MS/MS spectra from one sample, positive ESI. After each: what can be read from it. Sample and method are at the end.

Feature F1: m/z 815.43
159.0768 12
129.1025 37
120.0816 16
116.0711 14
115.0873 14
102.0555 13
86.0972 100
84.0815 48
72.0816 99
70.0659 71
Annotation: By mass alone: 159.0768 C6H11N2O3+, 116.0711 C5H10NO2+, 115.0873 C5H11N2O+, 102.0555 C4H8NO2+, 86.0972 C5H12N+, 84.0815 C5H10N+, 72.0816 C4H10N+, 70.0659 C4H8N+. It comes off at 6.8 min.

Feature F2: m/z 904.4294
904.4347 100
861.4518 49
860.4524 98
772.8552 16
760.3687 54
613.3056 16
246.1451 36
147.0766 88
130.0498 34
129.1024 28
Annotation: By mass alone: 147.0766 C5H11N2O3+, 130.0498 C5H8NO3+. It comes off at 7.0 min.

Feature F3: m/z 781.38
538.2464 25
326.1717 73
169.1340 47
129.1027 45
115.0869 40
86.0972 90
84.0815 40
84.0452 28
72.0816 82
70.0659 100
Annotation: By mass alone: 169.1340 C9H17N2O+, 115.0869 C5H11N2O+, 86.0972 C5H12N+, 84.0815 C5H10N+, 84.0452 C4H6NO+, 72.0816 C4H10N+, 70.0659 C4H8N+. It comes off at 6.8 min.

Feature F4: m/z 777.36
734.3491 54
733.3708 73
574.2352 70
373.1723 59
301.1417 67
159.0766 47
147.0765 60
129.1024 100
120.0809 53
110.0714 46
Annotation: By mass alone: 159.0766 C6H11N2O3+, 147.0765 C5H11N2O3+, 110.0714 C5H8N3+. It comes off at 7.0 min.

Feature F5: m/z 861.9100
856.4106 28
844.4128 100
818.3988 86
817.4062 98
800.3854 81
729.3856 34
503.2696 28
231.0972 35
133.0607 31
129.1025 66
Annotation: Unassigned. It comes off at 6.9 min.

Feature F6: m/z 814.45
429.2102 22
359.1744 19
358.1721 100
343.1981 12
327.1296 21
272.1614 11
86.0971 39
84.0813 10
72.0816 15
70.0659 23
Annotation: By mass alone: 86.0971 C5H12N+, 84.0813 C5H10N+, 72.0816 C4H10N+, 70.0659 C4H8N+. It comes off at 7.0 min.

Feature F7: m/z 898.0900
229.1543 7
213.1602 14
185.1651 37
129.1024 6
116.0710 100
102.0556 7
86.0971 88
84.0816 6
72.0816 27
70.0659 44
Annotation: By mass alone: 116.0710 C5H10NO2+, 102.0556 C4H8NO2+, 86.0971 C5H12N+, 84.0816 C5H10N+, 72.0816 C4H10N+, 70.0659 C4H8N+. It comes off at 7.1 min.

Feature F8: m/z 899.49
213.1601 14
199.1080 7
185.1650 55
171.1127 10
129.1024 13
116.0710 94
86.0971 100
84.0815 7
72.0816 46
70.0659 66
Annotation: By mass alone: 116.0710 C5H10NO2+, 86.0971 C5H12N+, 84.0815 C5H10N+, 72.0816 C4H10N+, 70.0659 C4H8N+. It comes off at 7.0 min.

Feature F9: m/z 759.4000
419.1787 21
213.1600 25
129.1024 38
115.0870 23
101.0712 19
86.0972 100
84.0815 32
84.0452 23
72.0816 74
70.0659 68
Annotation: By mass alone: 115.0870 C5H11N2O+, 101.0712 C4H9N2O+, 86.0972 C5H12N+, 84.0815 C5H10N+, 84.0452 C4H6NO+, 72.0816 C4H10N+, 70.0659 C4H8N+. It comes off at 6.8 min.

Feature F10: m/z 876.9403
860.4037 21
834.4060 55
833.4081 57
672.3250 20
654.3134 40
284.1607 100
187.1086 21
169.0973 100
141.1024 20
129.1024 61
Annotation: No confident match or formula. It comes off at 7.0 min.

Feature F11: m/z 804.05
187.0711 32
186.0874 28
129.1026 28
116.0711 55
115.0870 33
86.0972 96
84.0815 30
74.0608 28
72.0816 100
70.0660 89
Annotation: By mass alone: 116.0711 C5H10NO2+, 115.0870 C5H11N2O+, 86.0972 C5H12N+, 84.0815 C5H10N+, 74.0608 C3H8NO+, 72.0816 C4H10N+, 70.0660 C4H8N+. It comes off at 6.9 min.

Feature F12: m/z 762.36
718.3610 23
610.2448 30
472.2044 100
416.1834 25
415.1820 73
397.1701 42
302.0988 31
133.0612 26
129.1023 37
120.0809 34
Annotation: Unknown. It comes off at 7.0 min.

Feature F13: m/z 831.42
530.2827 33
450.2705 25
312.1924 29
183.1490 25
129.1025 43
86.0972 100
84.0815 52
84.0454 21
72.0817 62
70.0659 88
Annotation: By mass alone: 86.0972 C5H12N+, 84.0815 C5H10N+, 84.0454 C4H6NO+, 70.0659 C4H8N+. It comes off at 6.9 min.

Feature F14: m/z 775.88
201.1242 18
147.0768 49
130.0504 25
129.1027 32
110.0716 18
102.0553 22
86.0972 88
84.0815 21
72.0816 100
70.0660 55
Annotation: By mass alone: 147.0768 C5H11N2O3+, 130.0504 C5H8NO3+, 110.0716 C5H8N3+, 102.0553 C4H8NO2+, 86.0972 C5H12N+, 84.0815 C5H10N+, 72.0816 C4H10N+, 70.0660 C4H8N+. It comes off at 6.8 min.

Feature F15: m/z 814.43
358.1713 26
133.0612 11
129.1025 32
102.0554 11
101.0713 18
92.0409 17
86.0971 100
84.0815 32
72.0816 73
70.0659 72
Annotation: By mass alone: 102.0554 C4H8NO2+, 101.0713 C4H9N2O+, 86.0971 C5H12N+, 84.0815 C5H10N+, 72.0816 C4H10N+, 70.0659 C4H8N+. It comes off at 6.9 min.

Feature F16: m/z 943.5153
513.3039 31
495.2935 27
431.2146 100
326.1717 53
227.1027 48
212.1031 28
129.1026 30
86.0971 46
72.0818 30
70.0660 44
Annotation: By mass alone: 86.0971 C5H12N+, 70.0660 C4H8N+. It comes off at 6.8 min.

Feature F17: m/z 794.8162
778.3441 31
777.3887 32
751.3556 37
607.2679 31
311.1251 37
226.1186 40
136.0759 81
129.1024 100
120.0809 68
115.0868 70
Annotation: By mass alone: 136.0759 C8H10NO+, 115.0868 C5H11N2O+. It comes off at 6.9 min.

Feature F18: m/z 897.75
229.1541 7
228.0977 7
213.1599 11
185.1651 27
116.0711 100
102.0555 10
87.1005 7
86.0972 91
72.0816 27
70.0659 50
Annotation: By mass alone: 116.0711 C5H10NO2+, 102.0555 C4H8NO2+, 86.0972 C5H12N+, 72.0816 C4H10N+, 70.0659 C4H8N+. It comes off at 7.1 min.

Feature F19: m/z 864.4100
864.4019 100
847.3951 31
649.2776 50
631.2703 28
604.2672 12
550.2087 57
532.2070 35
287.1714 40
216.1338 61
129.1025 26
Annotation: No confident match or formula. It comes off at 6.8 min.

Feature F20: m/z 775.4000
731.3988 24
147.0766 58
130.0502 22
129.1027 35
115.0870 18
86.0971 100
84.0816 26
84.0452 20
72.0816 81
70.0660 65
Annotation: By mass alone: 147.0766 C5H11N2O3+, 130.0502 C5H8NO3+, 115.0870 C5H11N2O+, 86.0971 C5H12N+, 84.0816 C5H10N+, 84.0452 C4H6NO+, 72.0816 C4H10N+, 70.0660 C4H8N+. It comes off at 6.9 min.

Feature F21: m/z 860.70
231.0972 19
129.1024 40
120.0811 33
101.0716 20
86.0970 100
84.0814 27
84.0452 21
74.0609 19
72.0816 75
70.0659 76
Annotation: By mass alone: 101.0716 C4H9N2O+, 86.0970 C5H12N+, 84.0814 C5H10N+, 84.0452 C4H6NO+, 74.0609 C3H8NO+, 72.0816 C4H10N+, 70.0659 C4H8N+. It comes off at 7.0 min.

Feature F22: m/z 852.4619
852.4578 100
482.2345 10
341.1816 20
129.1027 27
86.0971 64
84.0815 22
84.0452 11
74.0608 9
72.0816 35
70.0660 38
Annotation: By mass alone: 86.0971 C5H12N+, 84.0815 C5H10N+, 84.0452 C4H6NO+, 74.0608 C3H8NO+, 72.0816 C4H10N+, 70.0660 C4H8N+. It comes off at 6.9 min.

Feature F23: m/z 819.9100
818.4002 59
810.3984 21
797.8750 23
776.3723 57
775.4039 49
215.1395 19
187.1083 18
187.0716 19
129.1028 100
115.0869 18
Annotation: By mass alone: 115.0869 C5H11N2O+. It comes off at 7.0 min.

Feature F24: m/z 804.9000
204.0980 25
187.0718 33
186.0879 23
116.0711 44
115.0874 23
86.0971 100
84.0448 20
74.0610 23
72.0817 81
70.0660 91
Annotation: By mass alone: 116.0711 C5H10NO2+, 115.0874 C5H11N2O+, 86.0971 C5H12N+, 84.0448 C4H6NO+, 74.0610 C3H8NO+, 72.0817 C4H10N+, 70.0660 C4H8N+. It comes off at 6.8 min.

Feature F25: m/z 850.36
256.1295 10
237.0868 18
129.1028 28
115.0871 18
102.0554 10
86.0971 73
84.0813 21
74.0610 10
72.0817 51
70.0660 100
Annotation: By mass alone: 115.0871 C5H11N2O+, 102.0554 C4H8NO2+, 86.0971 C5H12N+, 84.0813 C5H10N+, 74.0610 C3H8NO+, 72.0817 C4H10N+, 70.0660 C4H8N+. It comes off at 7.0 min.

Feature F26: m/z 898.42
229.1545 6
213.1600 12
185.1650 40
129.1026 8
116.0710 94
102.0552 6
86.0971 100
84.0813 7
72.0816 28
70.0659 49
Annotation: By mass alone: 116.0710 C5H10NO2+, 102.0552 C4H8NO2+, 86.0971 C5H12N+, 84.0813 C5H10N+, 72.0816 C4H10N+, 70.0659 C4H8N+. It comes off at 7.1 min.

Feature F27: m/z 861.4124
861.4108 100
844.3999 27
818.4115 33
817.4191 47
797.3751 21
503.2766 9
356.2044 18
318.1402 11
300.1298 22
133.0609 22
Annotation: Unassigned. It comes off at 6.8 min.

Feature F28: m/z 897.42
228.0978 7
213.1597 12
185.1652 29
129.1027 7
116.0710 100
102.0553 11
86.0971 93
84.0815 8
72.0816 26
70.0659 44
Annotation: By mass alone: 116.0710 C5H10NO2+, 102.0553 C4H8NO2+, 86.0971 C5H12N+, 84.0815 C5H10N+, 72.0816 C4H10N+, 70.0659 C4H8N+. It comes off at 7.1 min.

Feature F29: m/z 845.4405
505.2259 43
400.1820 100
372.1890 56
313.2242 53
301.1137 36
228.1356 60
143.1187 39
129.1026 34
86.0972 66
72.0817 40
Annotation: By mass alone: 143.1187 C7H15N2O+, 86.0972 C5H12N+, 72.0817 C4H10N+. It comes off at 6.8 min.

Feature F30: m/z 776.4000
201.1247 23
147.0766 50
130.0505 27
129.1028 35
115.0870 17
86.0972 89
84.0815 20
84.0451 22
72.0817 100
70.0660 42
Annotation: By mass alone: 147.0766 C5H11N2O3+, 130.0505 C5H8NO3+, 115.0870 C5H11N2O+, 86.0972 C5H12N+, 84.0815 C5H10N+, 84.0451 C4H6NO+, 72.0817 C4H10N+, 70.0660 C4H8N+. It comes off at 6.8 min.

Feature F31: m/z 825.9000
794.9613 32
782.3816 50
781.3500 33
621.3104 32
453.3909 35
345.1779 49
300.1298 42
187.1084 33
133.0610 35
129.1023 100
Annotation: Unknown. It comes off at 6.8 min.

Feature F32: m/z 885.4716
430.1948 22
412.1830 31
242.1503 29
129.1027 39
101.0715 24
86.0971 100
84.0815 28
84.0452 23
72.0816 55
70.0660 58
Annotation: By mass alone: 101.0715 C4H9N2O+, 86.0971 C5H12N+, 84.0815 C5H10N+, 84.0452 C4H6NO+, 72.0816 C4H10N+, 70.0660 C4H8N+. It comes off at 7.0 min.

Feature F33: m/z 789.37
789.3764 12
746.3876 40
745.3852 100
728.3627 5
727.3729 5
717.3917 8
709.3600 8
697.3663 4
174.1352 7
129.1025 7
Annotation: By mass alone: 174.1352 C6H16N5O+. It comes off at 7.1 min.

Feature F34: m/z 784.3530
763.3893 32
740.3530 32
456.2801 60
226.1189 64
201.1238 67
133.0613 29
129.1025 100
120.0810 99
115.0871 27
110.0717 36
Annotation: By mass alone: 115.0871 C5H11N2O+, 110.0717 C5H8N3+. It comes off at 7.1 min.

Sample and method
Species: Nostoc punctiforme
Instrument: Q Exactive
Study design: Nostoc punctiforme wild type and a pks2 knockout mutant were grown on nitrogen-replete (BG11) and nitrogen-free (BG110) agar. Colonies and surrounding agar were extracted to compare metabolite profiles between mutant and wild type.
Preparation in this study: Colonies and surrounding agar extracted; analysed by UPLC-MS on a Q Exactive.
Strain: ATCC 29133 (PCC 73102)
Genotype: pks2 knockout
Title: Nostoc punctiforme ATCC 29133
MassIVE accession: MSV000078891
